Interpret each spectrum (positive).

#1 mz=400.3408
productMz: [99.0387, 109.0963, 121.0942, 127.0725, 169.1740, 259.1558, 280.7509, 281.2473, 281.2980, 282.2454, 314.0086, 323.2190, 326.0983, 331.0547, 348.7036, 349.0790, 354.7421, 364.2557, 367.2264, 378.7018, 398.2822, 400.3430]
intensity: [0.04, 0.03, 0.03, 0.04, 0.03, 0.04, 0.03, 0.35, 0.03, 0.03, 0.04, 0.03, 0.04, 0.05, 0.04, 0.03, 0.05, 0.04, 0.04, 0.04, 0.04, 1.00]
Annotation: Ion formula probably C23H46NO4+. Retention 5.7 min.

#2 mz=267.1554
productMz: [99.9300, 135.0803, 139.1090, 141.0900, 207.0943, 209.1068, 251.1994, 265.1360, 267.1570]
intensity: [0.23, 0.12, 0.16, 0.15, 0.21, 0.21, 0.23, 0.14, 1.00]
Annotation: Ion formula probably C13H24NaO4+. Another ion of the same compound would help confirm this. Retention 5.8 min.

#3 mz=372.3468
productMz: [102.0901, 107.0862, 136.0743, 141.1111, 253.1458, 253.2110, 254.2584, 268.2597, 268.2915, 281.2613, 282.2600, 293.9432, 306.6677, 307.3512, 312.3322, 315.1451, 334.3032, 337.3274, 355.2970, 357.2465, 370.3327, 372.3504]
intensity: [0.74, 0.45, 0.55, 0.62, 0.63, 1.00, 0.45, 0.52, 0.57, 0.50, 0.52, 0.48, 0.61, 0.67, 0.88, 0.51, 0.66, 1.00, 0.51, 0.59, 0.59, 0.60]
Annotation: Ion formula probably C22H46NO3+. This scan alone may not settle the call. Much of the strong signal is not assigned to this ion. Retention 6.0 min.

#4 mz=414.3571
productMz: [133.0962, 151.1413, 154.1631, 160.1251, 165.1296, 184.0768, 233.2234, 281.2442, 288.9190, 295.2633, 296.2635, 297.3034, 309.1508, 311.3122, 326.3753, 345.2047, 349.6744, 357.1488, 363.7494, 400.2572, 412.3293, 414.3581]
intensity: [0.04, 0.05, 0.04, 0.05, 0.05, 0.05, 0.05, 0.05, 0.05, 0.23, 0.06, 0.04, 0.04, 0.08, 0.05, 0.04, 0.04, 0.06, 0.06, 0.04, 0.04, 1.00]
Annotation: Ion formula probably C24H48NO4+. Retention 6.1 min.

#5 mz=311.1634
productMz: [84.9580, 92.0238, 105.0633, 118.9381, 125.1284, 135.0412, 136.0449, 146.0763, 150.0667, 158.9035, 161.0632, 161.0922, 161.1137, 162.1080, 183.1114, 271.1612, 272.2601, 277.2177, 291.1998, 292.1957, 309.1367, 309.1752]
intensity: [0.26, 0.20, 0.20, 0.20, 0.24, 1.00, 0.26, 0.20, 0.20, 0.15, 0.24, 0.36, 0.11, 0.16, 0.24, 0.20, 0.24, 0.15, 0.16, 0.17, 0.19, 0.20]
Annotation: Ion formula C20H23O3+; adduct and structure open. Much of the strong signal is not assigned to this ion. Retention 6.2 min.

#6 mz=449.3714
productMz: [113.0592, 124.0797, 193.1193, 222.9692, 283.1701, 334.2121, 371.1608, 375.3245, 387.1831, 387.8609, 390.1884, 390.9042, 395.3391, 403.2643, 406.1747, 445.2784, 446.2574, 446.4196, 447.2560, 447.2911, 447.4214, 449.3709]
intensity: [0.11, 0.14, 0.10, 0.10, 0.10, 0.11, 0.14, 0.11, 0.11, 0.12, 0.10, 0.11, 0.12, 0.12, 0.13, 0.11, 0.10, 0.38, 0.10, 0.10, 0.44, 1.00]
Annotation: Ion formula C25H50N2NaO3+; adduct and structure open. Another ion of the same compound would help confirm this. Much of the strong signal is not assigned to this ion. Retention 6.5 min.

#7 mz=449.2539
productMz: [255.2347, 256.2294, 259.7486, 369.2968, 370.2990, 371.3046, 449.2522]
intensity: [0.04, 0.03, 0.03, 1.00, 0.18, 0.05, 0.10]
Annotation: [M+Na]+ of C20H42O7S; probably 2-[2-(2-tetradecoxyethoxy)ethoxy]ethyl hydrogen sulfate, CCCCCCCCCCCCCCOCCOCCOCCOS(=O)(=O)O or a near isomer. Likely class: Organic sulfuric acids and derivatives. Estimated probability 0.74. Retention 7.2 min.
Peak formulas, by exact mass: m/z 369.2968 C20H42NaO4+ (loss of SO3); m/z 449.2522 C20H42NaO7S+ (precursor)
Possible structures for C20H42O7S [M+Na]+ (probability): 2-[2-(2-tetradecoxyethoxy)ethoxy]ethyl hydrogen sulfate, CCCCCCCCCCCCCCOCCOCCOCCOS(=O)(=O)O: 0.74; not listed: 0.26

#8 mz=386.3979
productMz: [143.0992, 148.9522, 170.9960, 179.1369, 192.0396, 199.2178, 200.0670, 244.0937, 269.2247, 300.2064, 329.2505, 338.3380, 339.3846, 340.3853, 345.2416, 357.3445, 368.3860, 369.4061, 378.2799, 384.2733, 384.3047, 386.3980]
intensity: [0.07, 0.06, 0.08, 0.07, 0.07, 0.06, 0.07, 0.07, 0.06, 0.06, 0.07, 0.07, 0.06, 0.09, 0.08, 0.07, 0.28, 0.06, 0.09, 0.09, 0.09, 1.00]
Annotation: Ion formula probably C24H52NO2+. This scan alone may not settle the call. Retention 7.4 min.

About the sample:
Sample origin: Homo sapiens
Mass spectrometer: maXis
Study design: Skin swabs from many body sites of two healthy volunteers were analysed by LC-MS/MS to map the molecular composition of the skin surface in 3D. Beauty products used by the subjects and blanks are also included.
Clinical group: healthy
Material: skin swab
Extract: ethanol-water (1:1)
Method: electrospray ionization (positive), C18 reverse phase, maXis Impact
Title: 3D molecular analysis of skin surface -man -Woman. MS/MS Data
